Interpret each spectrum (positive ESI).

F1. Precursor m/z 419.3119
57.073 (59), 71.088 (135), 85.102 (105) C6H13+, 127.148 (112) C9H19+, 149.023 (1000) C8H5O3+, 167.036 (59), 256.998 (64), 275.163 (174) C17H23O3+, 293.177 (104) C17H25O4+, 298.949 (158), 314.969 (81), 340.941 (60), 358.954 (112), 419.317 (905) C26H43O4+ (precursor)
Call: Tentatively Diisononyl phthalate, CC(C)CCCCCCOC(=O)c1ccccc1C(=O)OCCCCCCC(C)C or a related isomer (C26H42O4, [M+H]+). A better scan would help confirm this. It comes off at 13.8 min.
Ranked candidates for C26H42O4 [M+H]+: Diisononyl phthalate, CC(C)CCCCCCOC(=O)c1ccccc1C(=O)OCCCCCCC(C)C, p=0.65; Bis(3,5,5-trimethylhexyl) phthalate, CC(CCOC(=O)c1ccccc1C(=O)OCCC(C)CC(C)(C)C)CC(C)(C)C, p=0.06; none of these, p=0.29

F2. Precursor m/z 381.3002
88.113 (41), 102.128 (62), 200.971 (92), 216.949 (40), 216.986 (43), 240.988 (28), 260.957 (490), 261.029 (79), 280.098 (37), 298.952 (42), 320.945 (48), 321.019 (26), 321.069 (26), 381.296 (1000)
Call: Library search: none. Formula: undetermined. By mass alone: 102.128 C6H16N+, 88.113 C5H14N+. It comes off at 17.5 min.

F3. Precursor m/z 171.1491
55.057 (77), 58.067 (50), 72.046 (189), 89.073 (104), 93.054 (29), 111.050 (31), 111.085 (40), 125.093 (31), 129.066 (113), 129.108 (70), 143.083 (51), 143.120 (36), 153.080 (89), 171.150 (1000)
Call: Likely formula C9H18N2O ([M+H]+, ion C9H19N2O+). It comes off at 17.9 min.

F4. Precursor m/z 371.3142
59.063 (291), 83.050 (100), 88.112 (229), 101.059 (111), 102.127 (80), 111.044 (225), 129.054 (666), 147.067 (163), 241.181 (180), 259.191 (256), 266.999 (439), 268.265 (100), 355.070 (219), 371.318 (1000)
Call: Likely formula C22H42O4 ([M+H]+, ion C22H43O4+). It comes off at 16.2 min.

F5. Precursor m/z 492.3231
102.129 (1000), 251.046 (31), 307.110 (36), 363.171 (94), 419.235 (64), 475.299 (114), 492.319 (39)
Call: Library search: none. Ranked ion formulas (unconfirmed): C28H47NO4P+ (94% of fragment height); C30H42N3O3+ (94% of fragment height); C27H46N3O3S+ (94% of fragment height). If C28H47NO4P+: fragment formulas: 475.299 C28H44O4P+, 419.235 C24H36O4P+, 363.171 C20H28O4P+. Neutral losses: NH3 to 475.299. It comes off at 14.5 min.

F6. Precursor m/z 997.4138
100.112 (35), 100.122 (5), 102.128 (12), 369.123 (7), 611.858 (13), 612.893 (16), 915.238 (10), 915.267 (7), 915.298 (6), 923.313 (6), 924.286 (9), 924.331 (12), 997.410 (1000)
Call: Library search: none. Formula: undetermined. By mass alone: 102.128 C6H16N+, 100.112 C6H14N+. It comes off at 10.5 min.

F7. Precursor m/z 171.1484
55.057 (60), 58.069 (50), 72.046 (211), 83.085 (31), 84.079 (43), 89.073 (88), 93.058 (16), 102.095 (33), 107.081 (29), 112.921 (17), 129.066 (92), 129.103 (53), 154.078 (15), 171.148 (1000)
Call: Likely formula C9H18N2O ([M+H]+, ion C9H19N2O+). It comes off at 18.8 min.

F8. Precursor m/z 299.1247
96.950 (100) H2O2PS+, 98.976 (101), 130.939 (887) H4O2PS2+, 140.963 (64), 153.021 (52), 158.995 (58), 180.981 (150), 187.002 (1000) C4H12O2PS2+, 194.926 (83), 196.982 (57), 216.942 (50), 216.950 (140), 243.063 (309) C8H20O2PS2+, 257.971 (54)
Call: Likely formula C12H27O2PS2 ([M+H]+, ion C12H28O2PS2+). A better scan would help confirm this. It comes off at 18.1 min.
Ranked candidates for C12H27O2PS2 [M+H]+: 1-bis(butylsulfanyl)phosphoryloxybutane, CCCCOP(=O)(SCCCC)SCCCC, p=0.14; CC(C)COP(=O)(SCC(C)C)SCC(C)C, p=0.10; 2-bis(butan-2-ylsulfanyl)phosphoryloxybutane, CCC(C)OP(=O)(SC(C)CC)SC(C)CC, p=0.03; none of these, p=0.73

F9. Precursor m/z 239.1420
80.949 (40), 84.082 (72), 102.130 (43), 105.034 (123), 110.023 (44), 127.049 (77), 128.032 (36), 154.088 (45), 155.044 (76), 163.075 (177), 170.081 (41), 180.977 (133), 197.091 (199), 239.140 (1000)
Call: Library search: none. Formula: undetermined. By mass alone: 84.082 C5H10N+. Possible markers: 84.082 (lysine or pipecolate immonium). It comes off at 17.2 min.

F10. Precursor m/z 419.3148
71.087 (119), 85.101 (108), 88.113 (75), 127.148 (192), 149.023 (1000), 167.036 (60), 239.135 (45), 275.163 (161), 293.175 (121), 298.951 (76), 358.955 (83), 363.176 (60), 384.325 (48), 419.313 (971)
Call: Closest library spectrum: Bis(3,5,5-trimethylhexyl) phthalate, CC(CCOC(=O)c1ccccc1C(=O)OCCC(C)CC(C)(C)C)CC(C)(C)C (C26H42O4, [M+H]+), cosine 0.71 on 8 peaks; too weak to name it. Ranked ion formulas (unconfirmed): C26H43O4+ (49% of fragment height). If right, neutral C26H42O4, [M+H]+. If C26H43O4+: fragments: 293.175 C17H25O4+, 275.163 C17H23O3+, 149.023 C8H5O3+, 127.148 C9H19+, 85.101 C6H13+. It comes off at 10.7 min.

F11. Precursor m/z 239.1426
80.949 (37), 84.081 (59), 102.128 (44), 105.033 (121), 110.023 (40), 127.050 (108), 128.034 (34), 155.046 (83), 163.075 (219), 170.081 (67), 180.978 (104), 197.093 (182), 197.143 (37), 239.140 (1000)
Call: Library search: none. Formula: undetermined. By mass alone: 102.128 C6H16N+. It comes off at 12.5 min.

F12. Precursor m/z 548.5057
102.129 (38), 107.049 (193) C7H7O+, 149.059 (388) C9H9O2+, 163.109 (47), 167.069 (175) C9H11O3+, 219.178 (48), 313.244 (101), 401.217 (46), 419.353 (960) C27H47O3+, 475.414 (1000) C31H55O3+, 489.255 (93), 513.352 (65), 531.480 (101) C35H63O3+, 548.507 (905) C35H66NO3+ (precursor)
Call: Likely Irganox 1076, CCCCCCCCCCCCCCCCCCOC(=O)CCc1cc(C(C)(C)C)c(O)c(C(C)(C)C)c1 or a close isomer (C35H62O3, [M+NH4]+). Class: Fatty Acyls. It comes off at 10.9 min.
Ranked candidates for C35H62O3 [M+NH4]+: Irganox 1076, CCCCCCCCCCCCCCCCCCOC(=O)CCc1cc(C(C)(C)C)c(O)c(C(C)(C)C)c1, p=0.40; none of these, p=0.60

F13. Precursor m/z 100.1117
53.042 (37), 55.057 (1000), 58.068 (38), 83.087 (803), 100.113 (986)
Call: Ion formula probably C6H14N+. A better scan would help confirm this. It comes off at 17.8 min.

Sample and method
Study organism: Homo sapiens
Data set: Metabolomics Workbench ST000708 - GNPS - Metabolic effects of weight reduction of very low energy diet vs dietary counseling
